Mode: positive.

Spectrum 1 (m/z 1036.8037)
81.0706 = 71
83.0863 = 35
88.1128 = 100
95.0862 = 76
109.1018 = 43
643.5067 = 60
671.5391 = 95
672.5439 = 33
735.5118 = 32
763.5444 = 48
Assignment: Low-mass fragments fit 109.1018 C8H13+, 95.0862 C7H11+, 88.1128 C5H14N+, 83.0863 C6H11+, 81.0706 C6H9+. No formula scored well. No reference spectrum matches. Eluted at 15.8 min.

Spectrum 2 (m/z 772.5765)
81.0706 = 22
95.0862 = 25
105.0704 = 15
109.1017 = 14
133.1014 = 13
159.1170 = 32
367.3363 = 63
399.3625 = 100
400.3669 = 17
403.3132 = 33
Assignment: Low-mass fragments fit 133.1014 C10H13+, 109.1017 C8H13+, 105.0704 C8H9+, 95.0862 C7H11+, 81.0706 C6H9+. No formula scored well. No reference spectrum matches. Eluted at 15.8 min.

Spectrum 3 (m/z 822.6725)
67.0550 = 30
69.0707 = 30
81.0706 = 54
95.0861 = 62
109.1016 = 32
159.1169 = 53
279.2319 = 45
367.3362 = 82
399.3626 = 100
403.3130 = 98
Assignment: Low-mass fragments fit 109.1016 C8H13+, 95.0861 C7H11+, 81.0706 C6H9+, 69.0707 C5H9+, 67.0550 C5H7+. No formula scored well. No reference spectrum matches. Eluted at 15.8 min.

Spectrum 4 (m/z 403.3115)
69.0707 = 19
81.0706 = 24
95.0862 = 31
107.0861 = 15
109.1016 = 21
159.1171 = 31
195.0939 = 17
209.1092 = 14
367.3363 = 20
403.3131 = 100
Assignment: Losses from the precursor: HCl to 367.3363. Low-mass fragments fit 109.1016 C8H13+, 107.0861 C8H11+, 95.0862 C7H11+, 81.0706 C6H9+, 69.0707 C5H9+. Ranked ion formulas (unconfirmed): C28H39N2+ (94% of fragment height). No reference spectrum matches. Eluted at 15.8 min.

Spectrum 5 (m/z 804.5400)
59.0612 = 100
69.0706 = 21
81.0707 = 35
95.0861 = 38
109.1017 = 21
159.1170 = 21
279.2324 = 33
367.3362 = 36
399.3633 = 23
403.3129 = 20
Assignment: Low-mass fragments fit 109.1017 C8H13+, 95.0861 C7H11+, 81.0707 C6H9+, 69.0706 C5H9+, 59.0612 C2H7N2+. No formula scored well. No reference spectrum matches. Eluted at 15.8 min.

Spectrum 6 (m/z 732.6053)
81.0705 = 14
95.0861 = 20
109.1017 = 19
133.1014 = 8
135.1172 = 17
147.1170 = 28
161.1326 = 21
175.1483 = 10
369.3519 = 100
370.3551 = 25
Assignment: Low-mass fragments fit 135.1172 C10H15+, 133.1014 C10H13+, 109.1017 C8H13+, 95.0861 C7H11+, 81.0705 C6H9+. No formula scored well. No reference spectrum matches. Eluted at 15.8 min.

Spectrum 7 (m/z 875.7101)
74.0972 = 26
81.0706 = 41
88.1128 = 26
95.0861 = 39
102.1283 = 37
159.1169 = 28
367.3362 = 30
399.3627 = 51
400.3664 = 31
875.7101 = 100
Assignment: Ion formula probably C55H96NaO6+. Eluted at 15.8 min.
Peak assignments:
  81.0706 C6H9+
  95.0861 C7H11+
  159.1169 C12H15+
  875.7101 C55H96NaO6+ (precursor)

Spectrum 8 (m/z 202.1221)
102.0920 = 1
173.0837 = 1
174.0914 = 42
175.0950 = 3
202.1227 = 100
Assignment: Tentatively 6-ethoxy-2,4-dimethylquinoline, CCOc1ccc2nc(C)cc(C)c2c1 (C13H15NO, [M+H]+). Eluted at 15.9 min.
Peak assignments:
  174.0914 C11H12NO+ loss of C2H4
  202.1227 C13H16NO+ (precursor)
Candidates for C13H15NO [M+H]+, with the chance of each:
  6-ethoxy-2,4-dimethylquinoline, CCOc1ccc2nc(C)cc(C)c2c1, p=66%
  not listed, p=34%

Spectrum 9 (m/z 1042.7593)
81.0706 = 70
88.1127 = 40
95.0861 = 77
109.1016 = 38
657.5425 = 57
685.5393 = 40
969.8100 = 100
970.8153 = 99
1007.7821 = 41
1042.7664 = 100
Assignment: Low-mass fragments fit 109.1016 C8H13+, 95.0861 C7H11+, 88.1127 C5H14N+, 81.0706 C6H9+. No formula scored well. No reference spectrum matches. Eluted at 15.9 min.

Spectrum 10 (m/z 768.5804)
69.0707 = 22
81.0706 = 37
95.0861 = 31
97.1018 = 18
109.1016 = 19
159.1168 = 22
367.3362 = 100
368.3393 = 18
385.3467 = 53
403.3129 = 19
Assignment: Ion formula probably C40H82NO12+. The call may need more than this one scan. Eluted at 15.9 min.
Peak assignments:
  69.0707 C5H9+
  81.0706 C6H9+
  95.0861 C7H11+
  97.1018 C7H13+
  109.1016 C8H13+
  159.1168 C12H15+
  367.3362 C27H43+
  385.3467 C27H45O+
Candidates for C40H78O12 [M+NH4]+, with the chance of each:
  CCCCCCCCCCCC(=O)OCCOCCOCCOCCOCCOCCOCCOCCOCCOC(=O)CCCCCCCCC, p=23%
  not listed, p=77%

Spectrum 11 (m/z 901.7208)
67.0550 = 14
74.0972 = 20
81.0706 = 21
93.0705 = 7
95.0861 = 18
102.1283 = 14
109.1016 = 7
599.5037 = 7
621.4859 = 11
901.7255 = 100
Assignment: Ion formula probably C57H98NaO6+. Eluted at 15.9 min.
Peak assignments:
  67.0550 C5H7+
  81.0706 C6H9+
  93.0705 C7H9+
  95.0861 C7H11+
  109.1016 C8H13+
  901.7255 C57H98NaO6+ (precursor)

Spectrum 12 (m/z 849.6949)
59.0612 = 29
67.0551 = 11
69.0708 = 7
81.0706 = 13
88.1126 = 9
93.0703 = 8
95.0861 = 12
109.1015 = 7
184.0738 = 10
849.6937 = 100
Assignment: Low-mass fragments fit 109.1015 C8H13+, 95.0861 C7H11+, 93.0703 C7H9+, 88.1126 C5H14N+, 81.0706 C6H9+, 69.0708 C5H9+, 67.0551 C5H7+, 59.0612 C2H7N2+. No formula scored well. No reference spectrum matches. Eluted at 15.9 min.

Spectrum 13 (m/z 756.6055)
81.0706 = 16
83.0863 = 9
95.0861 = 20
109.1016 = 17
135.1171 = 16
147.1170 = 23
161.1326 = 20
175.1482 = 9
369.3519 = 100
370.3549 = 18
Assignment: Low-mass fragments fit 135.1171 C10H15+, 109.1016 C8H13+, 95.0861 C7H11+, 83.0863 C6H11+, 81.0706 C6H9+. No formula scored well. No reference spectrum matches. Eluted at 15.9 min.

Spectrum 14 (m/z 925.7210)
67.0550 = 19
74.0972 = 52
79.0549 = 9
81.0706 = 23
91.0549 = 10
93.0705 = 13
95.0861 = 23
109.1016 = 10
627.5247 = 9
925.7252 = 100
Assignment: Ion formula C59H98NaO6+; adduct and structure open. Likely class: Glycerolipids. A better scan would help confirm this. Eluted at 15.9 min.
Peak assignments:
  67.0550 C5H7+
  79.0549 C6H7+
  81.0706 C6H9+
  91.0549 C7H7+
  93.0705 C7H9+
  95.0861 C7H11+
  109.1016 C8H13+
  925.7252 C59H98NaO6+ (precursor)

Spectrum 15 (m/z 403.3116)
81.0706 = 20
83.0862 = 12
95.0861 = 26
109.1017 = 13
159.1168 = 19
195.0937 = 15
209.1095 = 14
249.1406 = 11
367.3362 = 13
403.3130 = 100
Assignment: Losses from the precursor: HCl to 367.3362. Low-mass fragments fit 109.1017 C8H13+, 95.0861 C7H11+, 83.0862 C6H11+, 81.0706 C6H9+. Ranked ion formulas (unconfirmed): C28H39N2+ (95% of fragment height). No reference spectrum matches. Eluted at 16.0 min.

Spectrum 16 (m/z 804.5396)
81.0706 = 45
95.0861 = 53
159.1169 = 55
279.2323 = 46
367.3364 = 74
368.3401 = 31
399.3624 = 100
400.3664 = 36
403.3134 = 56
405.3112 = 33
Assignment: Low-mass fragments fit 95.0861 C7H11+, 81.0706 C6H9+. No formula scored well. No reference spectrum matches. Eluted at 16.0 min.

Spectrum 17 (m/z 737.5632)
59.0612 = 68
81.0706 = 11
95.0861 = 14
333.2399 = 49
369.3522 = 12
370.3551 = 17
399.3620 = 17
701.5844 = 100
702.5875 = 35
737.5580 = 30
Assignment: Low-mass fragments fit 95.0861 C7H11+, 81.0706 C6H9+, 59.0612 C2H7N2+. No formula scored well. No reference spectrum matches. Eluted at 16.0 min.

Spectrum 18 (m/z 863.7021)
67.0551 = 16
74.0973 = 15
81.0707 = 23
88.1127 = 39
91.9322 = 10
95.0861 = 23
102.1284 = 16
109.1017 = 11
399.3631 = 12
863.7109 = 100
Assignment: Ion formula C54H96NaO6+; adduct and structure open. Eluted at 16.0 min.
Peak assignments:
  67.0551 C5H7+
  81.0707 C6H9+
  95.0861 C7H11+
  109.1017 C8H13+
  863.7109 C54H96NaO6+ (precursor)

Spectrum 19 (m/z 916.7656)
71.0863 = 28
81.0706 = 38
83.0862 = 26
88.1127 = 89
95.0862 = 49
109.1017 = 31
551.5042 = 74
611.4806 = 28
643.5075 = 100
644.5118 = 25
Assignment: Low-mass fragments fit 109.1017 C8H13+, 95.0862 C7H11+, 88.1127 C5H14N+, 83.0862 C6H11+, 81.0706 C6H9+, 71.0863 C5H11+. No formula scored well. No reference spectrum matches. Eluted at 16.1 min.

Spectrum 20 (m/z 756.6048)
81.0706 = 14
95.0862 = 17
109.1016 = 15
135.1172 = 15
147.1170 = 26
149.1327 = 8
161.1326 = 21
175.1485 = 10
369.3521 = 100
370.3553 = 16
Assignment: Low-mass fragments fit 135.1172 C10H15+, 109.1016 C8H13+, 95.0862 C7H11+, 81.0706 C6H9+. No formula scored well. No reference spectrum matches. Eluted at 16.1 min.

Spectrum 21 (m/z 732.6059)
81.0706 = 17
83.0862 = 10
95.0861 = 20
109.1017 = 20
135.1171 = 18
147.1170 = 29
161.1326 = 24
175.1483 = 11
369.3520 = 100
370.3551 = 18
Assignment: Low-mass fragments fit 135.1171 C10H15+, 109.1017 C8H13+, 95.0861 C7H11+, 83.0862 C6H11+, 81.0706 C6H9+. No formula scored well. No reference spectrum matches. Eluted at 16.1 min.

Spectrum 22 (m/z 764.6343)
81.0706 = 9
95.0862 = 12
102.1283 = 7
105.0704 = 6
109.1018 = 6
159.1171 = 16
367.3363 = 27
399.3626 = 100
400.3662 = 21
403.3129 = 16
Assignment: Low-mass fragments fit 109.1018 C8H13+, 105.0704 C8H9+, 102.1283 C6H16N+, 95.0862 C7H11+, 81.0706 C6H9+. No formula scored well. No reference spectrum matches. Eluted at 16.2 min.

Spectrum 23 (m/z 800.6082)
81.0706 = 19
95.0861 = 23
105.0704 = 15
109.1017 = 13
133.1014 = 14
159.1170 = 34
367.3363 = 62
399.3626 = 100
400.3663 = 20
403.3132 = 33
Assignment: Low-mass fragments fit 133.1014 C10H13+, 109.1017 C8H13+, 105.0704 C8H9+, 95.0861 C7H11+, 81.0706 C6H9+. No formula scored well. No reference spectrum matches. Eluted at 16.2 min.

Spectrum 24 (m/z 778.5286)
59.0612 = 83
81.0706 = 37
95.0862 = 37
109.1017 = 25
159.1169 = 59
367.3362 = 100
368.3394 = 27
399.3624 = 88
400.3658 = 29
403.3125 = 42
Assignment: Low-mass fragments fit 109.1017 C8H13+, 95.0862 C7H11+, 81.0706 C6H9+, 59.0612 C2H7N2+. No formula scored well. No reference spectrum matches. Eluted at 16.2 min.

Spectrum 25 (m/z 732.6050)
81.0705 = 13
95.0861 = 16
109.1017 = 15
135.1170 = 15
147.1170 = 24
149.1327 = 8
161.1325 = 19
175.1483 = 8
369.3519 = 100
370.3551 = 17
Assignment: Low-mass fragments fit 109.1017 C8H13+, 95.0861 C7H11+, 81.0705 C6H9+. No formula scored well. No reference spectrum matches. Eluted at 16.3 min.

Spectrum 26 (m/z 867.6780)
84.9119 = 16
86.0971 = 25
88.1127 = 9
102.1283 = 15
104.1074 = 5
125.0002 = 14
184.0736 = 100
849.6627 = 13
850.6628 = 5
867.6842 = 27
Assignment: Low-mass fragments fit 102.1283 C6H16N+, 88.1127 C5H14N+, 86.0971 C5H12N+. No formula scored well. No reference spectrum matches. Eluted at 16.3 min.

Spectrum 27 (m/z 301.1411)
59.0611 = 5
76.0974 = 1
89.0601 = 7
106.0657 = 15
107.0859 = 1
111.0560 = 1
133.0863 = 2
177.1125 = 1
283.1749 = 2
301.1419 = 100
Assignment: Ion formula probably C16H22NaO4+. The call may need more than this one scan. Eluted at 16.3 min.

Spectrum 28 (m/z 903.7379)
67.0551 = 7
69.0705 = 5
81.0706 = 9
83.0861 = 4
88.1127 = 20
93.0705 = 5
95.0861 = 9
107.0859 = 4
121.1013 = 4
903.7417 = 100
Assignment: Ion formula probably C57H100NaO6+. Likely class: Glycerolipids. Eluted at 16.3 min.
Peak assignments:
  67.0551 C5H7+
  69.0705 C5H9+
  81.0706 C6H9+
  83.0861 C6H11+
  93.0705 C7H9+
  95.0861 C7H11+
  107.0859 C8H11+
  121.1013 C9H13+
  903.7417 C57H100NaO6+ (precursor)

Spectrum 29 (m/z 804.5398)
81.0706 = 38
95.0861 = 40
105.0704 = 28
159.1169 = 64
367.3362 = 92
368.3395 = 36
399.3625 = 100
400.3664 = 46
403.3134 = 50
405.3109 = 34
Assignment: Low-mass fragments fit 105.0704 C8H9+, 95.0861 C7H11+, 81.0706 C6H9+. No formula scored well. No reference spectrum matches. Eluted at 16.4 min.

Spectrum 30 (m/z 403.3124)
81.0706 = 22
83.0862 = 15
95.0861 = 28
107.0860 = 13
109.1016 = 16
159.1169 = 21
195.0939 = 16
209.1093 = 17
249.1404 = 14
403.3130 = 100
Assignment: Low-mass fragments fit 109.1016 C8H13+, 107.0860 C8H11+, 95.0861 C7H11+, 83.0862 C6H11+, 81.0706 C6H9+. Ranked ion formulas (unconfirmed): C28H39N2+ (95% of fragment height). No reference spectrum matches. Eluted at 16.4 min.

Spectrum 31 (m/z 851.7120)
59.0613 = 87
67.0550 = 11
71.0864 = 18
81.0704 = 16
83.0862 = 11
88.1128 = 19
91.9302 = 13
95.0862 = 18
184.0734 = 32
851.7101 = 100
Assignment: Low-mass fragments fit 95.0862 C7H11+, 88.1128 C5H14N+, 83.0862 C6H11+, 81.0704 C6H9+, 71.0864 C5H11+, 67.0550 C5H7+, 59.0613 C2H7N2+. No formula scored well. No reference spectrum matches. Eluted at 16.4 min.

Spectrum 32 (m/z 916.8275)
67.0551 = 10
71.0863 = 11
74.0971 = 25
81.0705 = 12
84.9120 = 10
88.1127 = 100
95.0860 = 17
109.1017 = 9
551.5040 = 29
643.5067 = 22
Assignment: Low-mass fragments fit 109.1017 C8H13+, 95.0860 C7H11+, 88.1127 C5H14N+, 81.0705 C6H9+, 74.0971 C4H12N+, 71.0863 C5H11+, 67.0551 C5H7+. No formula scored well. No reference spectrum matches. Eluted at 16.4 min.

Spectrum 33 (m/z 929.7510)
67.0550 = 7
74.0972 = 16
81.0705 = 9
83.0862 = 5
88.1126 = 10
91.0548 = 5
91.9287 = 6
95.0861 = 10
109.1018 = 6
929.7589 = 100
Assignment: Ion formula probably C59H102NaO6+. Eluted at 16.4 min.
Peak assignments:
  67.0550 C5H7+
  81.0705 C6H9+
  83.0862 C6H11+
  91.0548 C7H7+
  95.0861 C7H11+
  109.1018 C8H13+
  929.7589 C59H102NaO6+ (precursor)

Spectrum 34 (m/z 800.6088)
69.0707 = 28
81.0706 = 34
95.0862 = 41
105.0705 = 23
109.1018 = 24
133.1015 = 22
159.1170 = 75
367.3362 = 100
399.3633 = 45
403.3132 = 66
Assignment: Low-mass fragments fit 133.1015 C10H13+, 109.1018 C8H13+, 105.0705 C8H9+, 95.0862 C7H11+, 81.0706 C6H9+, 69.0707 C5H9+. No formula scored well. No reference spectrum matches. Eluted at 16.5 min.

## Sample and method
Organism: Homo sapiens
MS platform: Q-Exactive
Preparation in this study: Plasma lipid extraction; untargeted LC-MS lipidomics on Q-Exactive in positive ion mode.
Material: plasma
Method: positive mode LC-MS, Q-Exactive
Clinical group: early-stage lung cancer
Title: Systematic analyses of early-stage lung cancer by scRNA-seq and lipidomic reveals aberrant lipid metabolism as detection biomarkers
